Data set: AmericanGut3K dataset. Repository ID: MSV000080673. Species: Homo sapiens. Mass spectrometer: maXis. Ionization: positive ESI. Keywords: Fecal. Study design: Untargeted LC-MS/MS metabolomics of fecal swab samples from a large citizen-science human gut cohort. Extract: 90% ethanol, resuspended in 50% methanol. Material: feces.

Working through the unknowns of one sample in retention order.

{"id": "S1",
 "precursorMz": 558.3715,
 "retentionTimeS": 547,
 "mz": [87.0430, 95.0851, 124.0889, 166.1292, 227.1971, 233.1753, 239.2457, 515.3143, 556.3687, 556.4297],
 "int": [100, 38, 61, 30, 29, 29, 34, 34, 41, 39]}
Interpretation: Low-mass fragments fit 95.0851 C7H11+, 87.0430 C4H7O2+. Formula: undetermined. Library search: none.

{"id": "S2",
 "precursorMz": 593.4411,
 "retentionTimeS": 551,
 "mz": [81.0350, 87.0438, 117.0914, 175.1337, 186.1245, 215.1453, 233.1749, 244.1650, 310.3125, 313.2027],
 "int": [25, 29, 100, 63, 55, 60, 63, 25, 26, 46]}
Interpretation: Low-mass fragments fit 117.0914 C6H13O2+, 87.0438 C4H7O2+. Formula: undetermined. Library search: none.

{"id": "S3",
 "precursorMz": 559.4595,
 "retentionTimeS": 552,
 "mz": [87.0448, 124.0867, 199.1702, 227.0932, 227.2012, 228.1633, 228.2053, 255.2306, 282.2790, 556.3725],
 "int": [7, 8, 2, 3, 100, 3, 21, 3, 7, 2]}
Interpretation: Tentatively CCCCCCCCCCCC(=O)OCCOCCOCCOCCOC(=O)CCCCCCCCCCC or a related isomer (C32H62O7, [M+H]+).
Peaks:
87.0448 C4H7O2+
227.2012 C14H27O2+
Chance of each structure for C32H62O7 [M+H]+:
66% CCCCCCCCCCCC(=O)OCCOCCOCCOCCOC(=O)CCCCCCCCCCC
34% not listed

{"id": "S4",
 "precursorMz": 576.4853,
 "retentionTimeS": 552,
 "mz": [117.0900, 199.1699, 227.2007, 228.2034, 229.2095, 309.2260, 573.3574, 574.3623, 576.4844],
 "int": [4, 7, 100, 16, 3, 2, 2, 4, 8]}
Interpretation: Tentatively CCCCCCCCCCCC(=O)OCCOCCOCCOCCOC(=O)CCCCCCCCCCC or a related isomer (C32H62O7, [M+NH4]+). Class: Glycerolipids.
Peaks:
117.0900 C6H13O2+
199.1699 C12H23O2+
227.2007 C14H27O2+
576.4844 precursor
Chance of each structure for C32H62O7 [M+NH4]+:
64% CCCCCCCCCCCC(=O)OCCOCCOCCOCCOC(=O)CCCCCCCCCCC
36% not listed

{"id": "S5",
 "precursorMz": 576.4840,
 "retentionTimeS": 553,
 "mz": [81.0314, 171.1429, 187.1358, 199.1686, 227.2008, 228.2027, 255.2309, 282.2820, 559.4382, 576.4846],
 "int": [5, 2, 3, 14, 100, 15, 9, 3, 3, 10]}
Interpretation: Tentatively CCCCCCCCCCCC(=O)OCCOCCOCCOCCOC(=O)CCCCCCCCCCC or a related isomer (C32H62O7, [M+NH4]+). Class: Glycerolipids.
Peaks:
199.1686 C12H23O2+
227.2008 C14H27O2+
255.2309 C16H31O2+
576.4846 precursor
Chance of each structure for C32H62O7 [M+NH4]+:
62% CCCCCCCCCCCC(=O)OCCOCCOCCOCCOC(=O)CCCCCCCCCCC
38% not listed

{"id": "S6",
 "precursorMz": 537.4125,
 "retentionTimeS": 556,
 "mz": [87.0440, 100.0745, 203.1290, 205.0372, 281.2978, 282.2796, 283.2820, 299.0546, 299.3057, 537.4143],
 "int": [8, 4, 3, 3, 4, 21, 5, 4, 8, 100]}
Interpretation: Tentative composition C30H58NaO6+. This ion alone may not settle the call.

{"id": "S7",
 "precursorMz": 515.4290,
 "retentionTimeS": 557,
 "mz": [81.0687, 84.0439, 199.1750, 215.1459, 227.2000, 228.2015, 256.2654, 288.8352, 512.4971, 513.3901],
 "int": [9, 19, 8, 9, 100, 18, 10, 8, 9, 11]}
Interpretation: Tentative composition C30H59O6+.
Peaks:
81.0687 C6H9+
227.2000 C14H27O2+
Chance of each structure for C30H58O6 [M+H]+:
18% 2-[2-(2-dodecanoyloxyethoxy)ethoxy]ethyl dodecanoate, CCCCCCCCCCCC(=O)OCCOCCOCCOC(=O)CCCCCCCCCCC
82% not listed

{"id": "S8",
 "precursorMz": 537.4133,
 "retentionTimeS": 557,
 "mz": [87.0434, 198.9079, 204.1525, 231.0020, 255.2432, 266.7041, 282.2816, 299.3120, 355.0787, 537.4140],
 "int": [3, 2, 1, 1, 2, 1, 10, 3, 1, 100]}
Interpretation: Tentative composition C30H58NaO6+. This ion alone may not settle the call.

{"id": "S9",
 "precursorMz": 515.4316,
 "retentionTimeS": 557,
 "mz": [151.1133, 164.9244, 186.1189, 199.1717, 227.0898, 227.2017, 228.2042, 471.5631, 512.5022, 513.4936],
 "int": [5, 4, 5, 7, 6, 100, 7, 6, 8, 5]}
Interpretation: Tentative composition C30H59O6+.

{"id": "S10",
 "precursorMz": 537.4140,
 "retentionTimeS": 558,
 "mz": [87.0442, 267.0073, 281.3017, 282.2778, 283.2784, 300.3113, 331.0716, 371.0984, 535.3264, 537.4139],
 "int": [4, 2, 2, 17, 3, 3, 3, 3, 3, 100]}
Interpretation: Tentative composition C30H58NaO6+. This ion alone may not settle the call.

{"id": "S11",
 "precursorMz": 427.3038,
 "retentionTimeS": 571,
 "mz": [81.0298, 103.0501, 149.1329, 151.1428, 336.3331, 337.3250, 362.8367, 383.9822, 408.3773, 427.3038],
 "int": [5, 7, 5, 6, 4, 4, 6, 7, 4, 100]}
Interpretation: Tentative composition C22H44NaO6+. A better scan would help confirm this.

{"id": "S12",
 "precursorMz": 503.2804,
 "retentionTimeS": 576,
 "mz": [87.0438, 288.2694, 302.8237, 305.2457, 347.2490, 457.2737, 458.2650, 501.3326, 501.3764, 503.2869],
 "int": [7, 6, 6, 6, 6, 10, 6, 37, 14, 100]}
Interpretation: Precursor loses CH2O2 to 457.2737. Low-mass fragments fit 87.0438 C4H7O2+. Formula: undetermined. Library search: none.

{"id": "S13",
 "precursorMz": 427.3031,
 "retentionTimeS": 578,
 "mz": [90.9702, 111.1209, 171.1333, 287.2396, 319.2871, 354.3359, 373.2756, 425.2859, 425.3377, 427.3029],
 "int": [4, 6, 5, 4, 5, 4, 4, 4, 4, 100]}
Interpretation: Tentative composition C22H44NaO6+. A better scan would help confirm this.

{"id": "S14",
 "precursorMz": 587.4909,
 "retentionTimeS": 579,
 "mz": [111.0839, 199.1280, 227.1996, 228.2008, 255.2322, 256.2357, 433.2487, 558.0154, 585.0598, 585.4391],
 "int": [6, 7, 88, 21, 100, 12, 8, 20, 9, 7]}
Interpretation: Tentative composition C34H67O7+. A better scan would help confirm this.
Peaks:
227.1996 C14H27O2+
255.2322 C16H31O2+

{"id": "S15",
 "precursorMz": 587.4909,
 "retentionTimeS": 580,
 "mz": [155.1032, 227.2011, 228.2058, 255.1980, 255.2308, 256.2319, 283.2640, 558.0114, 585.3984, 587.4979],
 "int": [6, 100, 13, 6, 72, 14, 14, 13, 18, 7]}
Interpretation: Tentative composition C34H67O7+. A better scan would help confirm this.
Peaks:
227.2011 C14H27O2+
255.2308 C16H31O2+
283.2640 C18H35O2+

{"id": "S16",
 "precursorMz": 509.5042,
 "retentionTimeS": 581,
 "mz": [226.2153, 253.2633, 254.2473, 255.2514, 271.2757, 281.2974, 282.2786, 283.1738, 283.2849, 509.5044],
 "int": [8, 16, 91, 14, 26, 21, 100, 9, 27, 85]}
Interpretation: Tentative composition C32H65N2O2+. A better scan would help confirm this.
Peaks:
226.2153 C14H28NO+
253.2633 C16H33N2+
254.2473 C16H32NO+
282.2786 C18H36NO+
509.5044 precursor
Chance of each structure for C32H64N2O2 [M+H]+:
9% N-[2-(tetradecanoylamino)ethyl]hexadecanamide, CCCCCCCCCCCCCCCC(=O)NCCNC(=O)CCCCCCCCCCCCC
3% N-[4-(tetradecanoylamino)butyl]tetradecanamide, CCCCCCCCCCCCCC(=O)NCCCCNC(=O)CCCCCCCCCCCCC
88% not listed

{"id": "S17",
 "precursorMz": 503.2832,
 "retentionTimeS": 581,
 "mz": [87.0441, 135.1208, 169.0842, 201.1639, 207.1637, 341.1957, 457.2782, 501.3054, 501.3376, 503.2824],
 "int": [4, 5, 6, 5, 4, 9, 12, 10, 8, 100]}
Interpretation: Precursor loses CH2O2 to 457.2782. Low-mass fragments fit 87.0441 C4H7O2+. Formula: undetermined. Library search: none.

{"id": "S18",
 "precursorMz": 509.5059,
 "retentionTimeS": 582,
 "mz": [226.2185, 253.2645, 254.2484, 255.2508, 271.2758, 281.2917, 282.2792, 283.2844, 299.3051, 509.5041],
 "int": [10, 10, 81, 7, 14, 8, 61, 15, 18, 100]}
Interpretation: Tentative composition C32H65N2O2+. A better scan would help confirm this.
Peaks:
253.2645 C16H33N2+
254.2484 C16H32NO+
282.2792 C18H36NO+
299.3051 C18H39N2O+
509.5041 precursor
Chance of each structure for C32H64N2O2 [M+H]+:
9% N-[2-(tetradecanoylamino)ethyl]hexadecanamide, CCCCCCCCCCCCCCCC(=O)NCCNC(=O)CCCCCCCCCCCCC
3% N-[4-(tetradecanoylamino)butyl]tetradecanamide, CCCCCCCCCCCCCC(=O)NCCCCNC(=O)CCCCCCCCCCCCC
88% not listed

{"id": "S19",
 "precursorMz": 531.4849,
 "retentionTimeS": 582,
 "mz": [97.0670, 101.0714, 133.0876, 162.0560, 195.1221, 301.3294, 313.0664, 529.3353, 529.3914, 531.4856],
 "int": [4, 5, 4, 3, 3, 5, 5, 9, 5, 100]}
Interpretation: Ion formula C32H64N2NaO2+; adduct and structure open. This ion alone may not settle the call.

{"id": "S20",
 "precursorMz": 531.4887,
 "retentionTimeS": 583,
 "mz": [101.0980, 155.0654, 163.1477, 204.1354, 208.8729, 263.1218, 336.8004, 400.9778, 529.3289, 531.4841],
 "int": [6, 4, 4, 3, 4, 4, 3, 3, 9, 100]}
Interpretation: Tentative composition C32H64N2NaO2+. This ion alone may not settle the call.

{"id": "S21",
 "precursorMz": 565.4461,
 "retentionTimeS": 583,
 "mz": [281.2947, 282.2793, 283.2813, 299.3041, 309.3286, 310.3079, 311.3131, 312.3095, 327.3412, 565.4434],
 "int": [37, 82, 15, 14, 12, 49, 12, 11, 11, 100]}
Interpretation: Tentative composition C32H62NaO6+. This ion alone may not settle the call. Much of the strong signal is not assigned to this ion.

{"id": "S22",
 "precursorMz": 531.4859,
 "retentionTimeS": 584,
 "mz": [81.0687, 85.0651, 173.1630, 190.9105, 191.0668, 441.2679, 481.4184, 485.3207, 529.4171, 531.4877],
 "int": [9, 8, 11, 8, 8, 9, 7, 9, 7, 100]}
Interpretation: Ion formula C32H64N2NaO2+; adduct and structure open. This ion alone may not settle the call.

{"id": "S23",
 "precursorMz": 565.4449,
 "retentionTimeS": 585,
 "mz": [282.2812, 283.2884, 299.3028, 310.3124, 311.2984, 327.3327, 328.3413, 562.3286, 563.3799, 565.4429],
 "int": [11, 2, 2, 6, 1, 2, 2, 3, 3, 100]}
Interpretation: Tentative composition C32H62NaO6+. This ion alone may not settle the call.

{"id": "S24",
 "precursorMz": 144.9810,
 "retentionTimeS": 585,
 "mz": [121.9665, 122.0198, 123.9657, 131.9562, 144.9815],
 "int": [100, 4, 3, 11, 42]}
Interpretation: Tentative composition C2H7ClO3P+. A better scan would help confirm this. Much of the strong signal is not assigned to this ion.

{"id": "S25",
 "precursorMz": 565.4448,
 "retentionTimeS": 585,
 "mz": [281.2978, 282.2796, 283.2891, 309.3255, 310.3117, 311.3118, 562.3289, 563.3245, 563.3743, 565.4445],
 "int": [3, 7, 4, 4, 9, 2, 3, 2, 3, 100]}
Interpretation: Tentative composition C32H62NaO6+. This ion alone may not settle the call.

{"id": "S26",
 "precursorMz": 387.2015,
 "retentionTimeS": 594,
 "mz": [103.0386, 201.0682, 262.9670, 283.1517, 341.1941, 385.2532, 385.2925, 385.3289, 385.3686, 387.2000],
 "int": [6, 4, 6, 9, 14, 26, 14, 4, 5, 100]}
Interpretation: Precursor loses CH2O2 to 341.1941. Low-mass fragments fit 103.0386 C4H7O3+. Formula: undetermined. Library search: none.

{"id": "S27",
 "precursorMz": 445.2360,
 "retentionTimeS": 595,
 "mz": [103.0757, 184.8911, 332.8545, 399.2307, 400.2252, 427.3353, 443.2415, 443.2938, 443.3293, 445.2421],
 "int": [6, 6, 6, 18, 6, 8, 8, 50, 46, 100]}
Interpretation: Precursor loses CH2O2 to 399.2307. Low-mass fragments fit 103.0757 C5H11O2+. Formula: undetermined. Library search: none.

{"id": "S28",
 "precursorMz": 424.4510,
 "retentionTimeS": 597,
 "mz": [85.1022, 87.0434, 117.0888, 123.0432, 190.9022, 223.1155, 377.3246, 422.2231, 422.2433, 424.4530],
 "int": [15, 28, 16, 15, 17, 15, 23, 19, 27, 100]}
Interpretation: Tentative composition C28H58NO+. A better scan would help confirm this. Much of the strong signal is not assigned to this ion.

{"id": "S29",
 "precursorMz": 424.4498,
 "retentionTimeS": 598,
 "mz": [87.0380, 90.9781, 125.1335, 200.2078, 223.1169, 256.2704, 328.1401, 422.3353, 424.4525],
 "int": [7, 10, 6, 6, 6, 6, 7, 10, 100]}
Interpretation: Tentative composition C28H58NO+. A better scan would help confirm this.

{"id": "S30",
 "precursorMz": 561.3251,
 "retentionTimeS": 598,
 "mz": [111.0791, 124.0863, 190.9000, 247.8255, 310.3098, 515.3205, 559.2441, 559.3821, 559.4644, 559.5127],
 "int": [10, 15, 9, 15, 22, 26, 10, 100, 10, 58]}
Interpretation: Precursor loses CH2O2 to 515.3205. Low-mass fragments fit 124.0863 C6H10N3+. Formula: undetermined. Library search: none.
